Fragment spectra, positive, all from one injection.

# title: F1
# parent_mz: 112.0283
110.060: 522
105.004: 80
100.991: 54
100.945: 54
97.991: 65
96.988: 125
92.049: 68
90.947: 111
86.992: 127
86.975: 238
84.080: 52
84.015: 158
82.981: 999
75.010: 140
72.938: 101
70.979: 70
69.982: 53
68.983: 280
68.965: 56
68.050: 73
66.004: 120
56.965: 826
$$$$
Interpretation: No formula scored well. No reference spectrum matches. RT 0.7 min.

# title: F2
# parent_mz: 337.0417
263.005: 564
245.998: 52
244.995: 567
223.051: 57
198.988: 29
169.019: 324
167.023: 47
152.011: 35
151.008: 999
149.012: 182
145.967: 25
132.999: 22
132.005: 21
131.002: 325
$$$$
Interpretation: Reads as metal adduct ion. (p = 0.69). RT 1.2 min.

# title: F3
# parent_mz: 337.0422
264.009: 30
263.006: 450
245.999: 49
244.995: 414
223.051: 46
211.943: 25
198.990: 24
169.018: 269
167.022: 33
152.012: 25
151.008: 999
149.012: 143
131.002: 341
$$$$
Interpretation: Reads as metal adduct ion. (p = 0.69). RT 0.9 min.

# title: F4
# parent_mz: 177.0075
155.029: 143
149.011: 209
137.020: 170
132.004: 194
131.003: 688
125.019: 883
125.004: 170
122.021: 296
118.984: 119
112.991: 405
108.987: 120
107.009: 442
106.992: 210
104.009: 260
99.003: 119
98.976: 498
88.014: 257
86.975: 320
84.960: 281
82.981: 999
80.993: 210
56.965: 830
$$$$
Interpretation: Likely calcium adduct ion: CaC4H9O5+. (p = 0.79). RT 1.3 min.

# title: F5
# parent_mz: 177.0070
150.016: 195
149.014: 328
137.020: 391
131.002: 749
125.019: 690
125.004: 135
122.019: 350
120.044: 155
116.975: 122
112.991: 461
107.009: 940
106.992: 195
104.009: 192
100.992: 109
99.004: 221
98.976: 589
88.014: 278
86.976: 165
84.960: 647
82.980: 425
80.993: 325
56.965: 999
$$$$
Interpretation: Reads as metal adduct ion. (p = 0.52). RT 0.9 min.

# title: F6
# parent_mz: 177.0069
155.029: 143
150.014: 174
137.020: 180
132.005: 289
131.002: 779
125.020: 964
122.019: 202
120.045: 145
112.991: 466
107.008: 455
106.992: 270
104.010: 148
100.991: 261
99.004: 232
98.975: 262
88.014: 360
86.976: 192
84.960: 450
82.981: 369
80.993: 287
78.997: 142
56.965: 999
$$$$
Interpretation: Reads as metal adduct ion. (p = 0.52). RT 1.1 min.

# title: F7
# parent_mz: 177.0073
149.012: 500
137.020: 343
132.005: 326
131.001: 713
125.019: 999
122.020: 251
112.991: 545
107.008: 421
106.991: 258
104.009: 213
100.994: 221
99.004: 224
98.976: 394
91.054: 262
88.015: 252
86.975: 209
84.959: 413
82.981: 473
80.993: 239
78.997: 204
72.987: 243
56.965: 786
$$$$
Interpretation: Precursor loses CO to 149.012, CH2O2 to 131.001, CH2O2 + H2O to 112.991. No formula scored well. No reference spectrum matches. RT 0.8 min.

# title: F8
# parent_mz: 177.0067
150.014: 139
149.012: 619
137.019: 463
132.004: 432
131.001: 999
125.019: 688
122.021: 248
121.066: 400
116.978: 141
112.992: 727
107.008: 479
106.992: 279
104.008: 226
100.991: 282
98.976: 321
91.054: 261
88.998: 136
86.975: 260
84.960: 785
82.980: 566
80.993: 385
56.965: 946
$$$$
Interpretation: Reads as metal adduct ion. (p = 0.52). RT 0.9 min.

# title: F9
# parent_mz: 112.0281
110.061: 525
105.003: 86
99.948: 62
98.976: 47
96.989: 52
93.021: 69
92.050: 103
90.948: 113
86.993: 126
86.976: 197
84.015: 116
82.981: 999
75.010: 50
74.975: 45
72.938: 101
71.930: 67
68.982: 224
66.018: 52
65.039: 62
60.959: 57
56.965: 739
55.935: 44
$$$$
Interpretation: No formula scored well. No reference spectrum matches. RT 0.6 min.

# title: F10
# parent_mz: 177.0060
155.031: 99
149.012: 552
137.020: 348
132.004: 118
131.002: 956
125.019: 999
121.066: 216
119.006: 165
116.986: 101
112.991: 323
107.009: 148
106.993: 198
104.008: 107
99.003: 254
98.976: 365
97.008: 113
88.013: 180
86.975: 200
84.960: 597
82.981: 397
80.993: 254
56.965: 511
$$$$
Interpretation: Likely calcium adduct ion: CaC4H9O5+. A better scan would help confirm this. (p = 0.66). RT 1.1 min.

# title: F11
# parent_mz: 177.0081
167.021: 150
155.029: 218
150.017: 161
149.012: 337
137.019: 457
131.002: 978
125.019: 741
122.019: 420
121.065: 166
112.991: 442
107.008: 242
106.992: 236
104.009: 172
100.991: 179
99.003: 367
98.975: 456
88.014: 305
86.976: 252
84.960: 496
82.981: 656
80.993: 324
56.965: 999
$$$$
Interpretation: Reads as metal adduct ion. (p = 0.52). RT 1.0 min.

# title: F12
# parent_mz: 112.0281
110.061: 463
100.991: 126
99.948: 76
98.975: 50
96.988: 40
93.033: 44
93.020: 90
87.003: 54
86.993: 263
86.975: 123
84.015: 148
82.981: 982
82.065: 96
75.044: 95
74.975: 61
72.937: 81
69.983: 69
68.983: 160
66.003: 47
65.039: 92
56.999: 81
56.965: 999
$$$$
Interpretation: No formula scored well. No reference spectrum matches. RT 0.7 min.

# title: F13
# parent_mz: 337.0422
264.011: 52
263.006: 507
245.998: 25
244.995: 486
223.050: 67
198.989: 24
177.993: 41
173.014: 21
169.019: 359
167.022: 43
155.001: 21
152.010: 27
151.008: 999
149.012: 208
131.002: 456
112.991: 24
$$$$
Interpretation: Reads as metal adduct ion. (p = 0.69). RT 1.0 min.

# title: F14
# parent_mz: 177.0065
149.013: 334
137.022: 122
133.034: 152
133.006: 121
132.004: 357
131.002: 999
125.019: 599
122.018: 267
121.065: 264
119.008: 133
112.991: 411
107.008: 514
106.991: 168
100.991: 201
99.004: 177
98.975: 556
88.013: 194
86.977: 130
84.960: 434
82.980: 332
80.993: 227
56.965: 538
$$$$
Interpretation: Reads as metal adduct ion. (p = 0.52). RT 1.0 min.

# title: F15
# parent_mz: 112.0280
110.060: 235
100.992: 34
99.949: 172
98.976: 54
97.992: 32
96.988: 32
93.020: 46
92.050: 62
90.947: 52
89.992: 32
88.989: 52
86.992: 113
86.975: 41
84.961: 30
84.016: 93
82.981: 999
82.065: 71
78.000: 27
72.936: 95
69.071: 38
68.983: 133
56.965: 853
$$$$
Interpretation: No formula scored well. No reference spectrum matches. RT 1.2 min.

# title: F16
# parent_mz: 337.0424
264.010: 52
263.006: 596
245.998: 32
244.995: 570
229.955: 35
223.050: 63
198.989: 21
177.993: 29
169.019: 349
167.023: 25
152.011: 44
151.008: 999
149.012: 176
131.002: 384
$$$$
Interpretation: Reads as metal adduct ion. (p = 0.69). RT 1.3 min.

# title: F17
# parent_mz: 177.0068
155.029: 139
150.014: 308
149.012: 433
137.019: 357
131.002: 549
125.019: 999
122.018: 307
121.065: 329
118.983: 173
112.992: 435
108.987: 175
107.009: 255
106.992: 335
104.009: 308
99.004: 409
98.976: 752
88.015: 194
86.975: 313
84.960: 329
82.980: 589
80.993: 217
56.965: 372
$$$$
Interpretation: Reads as metal adduct ion. (p = 0.52). RT 0.8 min.

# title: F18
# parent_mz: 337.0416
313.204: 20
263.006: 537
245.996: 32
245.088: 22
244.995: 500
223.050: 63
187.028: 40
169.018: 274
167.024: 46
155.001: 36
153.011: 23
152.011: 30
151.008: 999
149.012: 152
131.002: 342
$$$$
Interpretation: Reads as metal adduct ion. (p = 0.69). RT 1.3 min.

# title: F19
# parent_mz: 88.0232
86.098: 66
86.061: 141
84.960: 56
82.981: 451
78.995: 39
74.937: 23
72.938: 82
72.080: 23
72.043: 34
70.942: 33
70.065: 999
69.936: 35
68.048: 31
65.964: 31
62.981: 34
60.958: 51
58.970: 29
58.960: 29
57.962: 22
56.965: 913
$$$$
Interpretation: No formula scored well. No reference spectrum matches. RT 0.8 min.

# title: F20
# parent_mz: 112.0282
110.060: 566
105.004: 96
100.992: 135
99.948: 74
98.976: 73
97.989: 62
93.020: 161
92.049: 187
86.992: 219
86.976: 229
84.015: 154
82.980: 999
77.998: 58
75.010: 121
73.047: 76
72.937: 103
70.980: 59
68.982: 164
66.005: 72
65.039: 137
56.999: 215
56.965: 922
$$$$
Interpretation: No formula scored well. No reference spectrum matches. RT 0.7 min.

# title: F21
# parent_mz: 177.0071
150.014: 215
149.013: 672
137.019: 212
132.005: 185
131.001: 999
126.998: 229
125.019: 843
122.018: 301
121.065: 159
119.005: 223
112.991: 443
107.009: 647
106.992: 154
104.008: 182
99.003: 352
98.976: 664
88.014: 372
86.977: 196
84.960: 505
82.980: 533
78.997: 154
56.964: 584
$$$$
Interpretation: Precursor loses CO to 149.013, CH2O2 to 131.001, CH2O2 + H2O to 112.991. No formula scored well. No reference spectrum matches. RT 0.8 min.

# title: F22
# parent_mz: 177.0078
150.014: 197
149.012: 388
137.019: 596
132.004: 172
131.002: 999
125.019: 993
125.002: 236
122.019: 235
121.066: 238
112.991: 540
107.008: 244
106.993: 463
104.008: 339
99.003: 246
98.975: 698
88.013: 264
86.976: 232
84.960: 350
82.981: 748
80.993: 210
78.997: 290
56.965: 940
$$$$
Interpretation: Reads as metal adduct ion. (p = 0.52). RT 0.9 min.

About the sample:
Instrument: maXis
Preparation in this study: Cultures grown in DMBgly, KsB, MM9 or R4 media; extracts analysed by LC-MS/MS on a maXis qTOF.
Run type: medium control
Medium: R4
Title: Dataset Creation from GNPS Molcular Networking - Pseudomonas, streptomycetes, and Nocardia spp.
Accession: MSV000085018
